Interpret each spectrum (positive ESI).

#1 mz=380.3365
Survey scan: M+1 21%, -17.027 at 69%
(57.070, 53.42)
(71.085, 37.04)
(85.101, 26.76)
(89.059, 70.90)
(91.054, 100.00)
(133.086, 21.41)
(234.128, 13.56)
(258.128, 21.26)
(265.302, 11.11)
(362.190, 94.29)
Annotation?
Likely 3,6,9,12-Tetraoxatetracosan-1-ol, CCCCCCCCCCCCOCCOCCOCCOCCO or a close isomer (C20H42O5, [M+NH4]+). Class: Organooxygen compounds. Elutes at 45 s. CE 50.
Possible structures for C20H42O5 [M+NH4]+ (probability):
- 0.32 3,6,9,12-Tetraoxatetracosan-1-ol, CCCCCCCCCCCCOCCOCCOCCOCCO
- 0.04 2-[2-[2-[2-(3-methylundecoxy)ethoxy]ethoxy]ethoxy]ethanol, CCCCCCCCC(C)CCOCCOCCOCCOCCO
- 0.03 2-[2-[2-[2-(5-methylundecoxy)ethoxy]ethoxy]ethoxy]ethanol, CCCCCCC(C)CCCCOCCOCCOCCOCCO
- 0.61 not listed
Peaks:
- 91.054 = C7H7+
- 85.101 = C6H13+
- 71.085 = C5H11+
- 57.070 = C4H9+

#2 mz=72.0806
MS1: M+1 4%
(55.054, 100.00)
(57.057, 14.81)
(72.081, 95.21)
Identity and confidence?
Ion formula C4H10N+; adduct and structure open. Possibly formed in the source. Elutes at 45 s. CE 50.
Peaks:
- 72.081 = C4H10N+ (precursor)
- 55.054 = C4H7+ (loss of NH3)

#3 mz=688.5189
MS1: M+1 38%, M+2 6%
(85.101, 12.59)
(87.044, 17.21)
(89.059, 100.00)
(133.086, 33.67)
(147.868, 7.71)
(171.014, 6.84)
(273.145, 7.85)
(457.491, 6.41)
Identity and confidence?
Likely formula C34H70O12 ([M+NH4]+, ion C34H74NO12+). Class: Organooxygen compounds. Elutes at 46 s. CE 50.
Possible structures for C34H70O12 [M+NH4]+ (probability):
- 0.36 CCCCCCCCCCCCOCCOCCOCCOCCOCCOCCOCCOCCOCCOCCOCCO
- 0.04 CCCCCCCCCCC(C)OCCOCCOCCOCCOCCOCCOCCOCCOCCOCCOCCO (in silico)
- 0.60 not listed
Peaks:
- 133.086 = C6H13O3+
- 89.059 = C4H9O2+
- 87.044 = C4H7O2+
- 85.101 = C6H13+

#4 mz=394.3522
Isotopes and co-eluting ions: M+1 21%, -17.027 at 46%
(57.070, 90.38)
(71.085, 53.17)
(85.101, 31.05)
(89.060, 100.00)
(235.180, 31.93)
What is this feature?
Likely 2-[2-[2-(2-tridecoxyethoxy)ethoxy]ethoxy]ethanol, CCCCCCCCCCCCCOCCOCCOCCOCCO or a close isomer (C21H44O5, [M+NH4]+). Class: Organooxygen compounds. Elutes at 45 s. CE 50.
Possible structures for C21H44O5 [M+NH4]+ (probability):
- 0.71 2-[2-[2-(2-tridecoxyethoxy)ethoxy]ethoxy]ethanol, CCCCCCCCCCCCCOCCOCCOCCOCCO
- 0.29 not listed
Peaks:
- 85.101 = C6H13+
- 71.085 = C5H11+
- 57.070 = C4H9+

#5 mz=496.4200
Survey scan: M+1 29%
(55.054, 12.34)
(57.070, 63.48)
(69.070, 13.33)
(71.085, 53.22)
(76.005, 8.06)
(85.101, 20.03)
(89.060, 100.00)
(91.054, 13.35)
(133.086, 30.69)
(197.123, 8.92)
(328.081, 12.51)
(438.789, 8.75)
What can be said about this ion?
Tentatively 3,6,9,12,15,18-Hexaoxadotriacontan-1-ol, CCCCCCCCCCCCCCOCCOCCOCCOCCOCCOCCO or a related isomer (C26H54O7, [M+NH4]+). Class: Organooxygen compounds. Elutes at 46 s. CE 50.
Possible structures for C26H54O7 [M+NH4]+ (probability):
- 0.55 3,6,9,12,15,18-Hexaoxadotriacontan-1-ol, CCCCCCCCCCCCCCOCCOCCOCCOCCOCCOCCO
- 0.45 not listed
Peaks:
- 91.054 = C7H7+
- 85.101 = C6H13+
- 71.085 = C5H11+
- 69.070 = C5H9+
- 57.070 = C4H9+
- 55.054 = C4H7+

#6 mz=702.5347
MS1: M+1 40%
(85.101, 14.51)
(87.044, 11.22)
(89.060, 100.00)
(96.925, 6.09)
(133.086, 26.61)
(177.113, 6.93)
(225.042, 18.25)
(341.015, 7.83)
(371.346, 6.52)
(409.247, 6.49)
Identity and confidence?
Likely siloxane background ion. A better scan would help confirm this. Elutes at 46 s. CE 50.

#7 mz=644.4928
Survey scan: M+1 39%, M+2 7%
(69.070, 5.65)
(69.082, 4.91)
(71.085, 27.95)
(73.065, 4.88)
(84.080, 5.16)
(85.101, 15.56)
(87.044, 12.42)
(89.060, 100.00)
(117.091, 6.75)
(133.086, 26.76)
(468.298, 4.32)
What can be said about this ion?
Tentatively CCCCCCCCCCCCOCCOCCOCCOCCOCCOCCOCCOCCOCCOCCO or a related isomer (C32H66O11, [M+NH4]+). Class: Organooxygen compounds. Elutes at 45 s. CE 50.
Possible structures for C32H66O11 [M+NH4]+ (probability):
- 0.51 CCCCCCCCCCCCOCCOCCOCCOCCOCCOCCOCCOCCOCCOCCO
- 0.49 not listed
Peaks:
- 133.086 = C6H13O3+
- 117.091 = C6H13O2+
- 89.060 = C4H9O2+
- 87.044 = C4H7O2+
- 85.101 = C6H13+
- 73.065 = C4H9O+
- 71.085 = C5H11+
- 69.070 = C5H9+

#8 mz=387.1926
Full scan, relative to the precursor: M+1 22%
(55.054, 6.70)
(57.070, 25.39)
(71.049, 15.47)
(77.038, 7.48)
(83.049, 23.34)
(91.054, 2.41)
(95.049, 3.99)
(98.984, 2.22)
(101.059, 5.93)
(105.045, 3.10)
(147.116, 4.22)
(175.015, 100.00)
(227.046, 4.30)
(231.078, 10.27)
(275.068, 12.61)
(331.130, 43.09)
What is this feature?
Best ion formula, uncertain: C21H27N2O5+. Elutes at 46 s. CE 50.

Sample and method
Organism or sample type: Escherichia coli
MS platform: Thermo Orbitrap Exploris 240
Time: 0 h
Dose: 4x MIC
Material: culture supernatant
Strain: clinical isolate
Project: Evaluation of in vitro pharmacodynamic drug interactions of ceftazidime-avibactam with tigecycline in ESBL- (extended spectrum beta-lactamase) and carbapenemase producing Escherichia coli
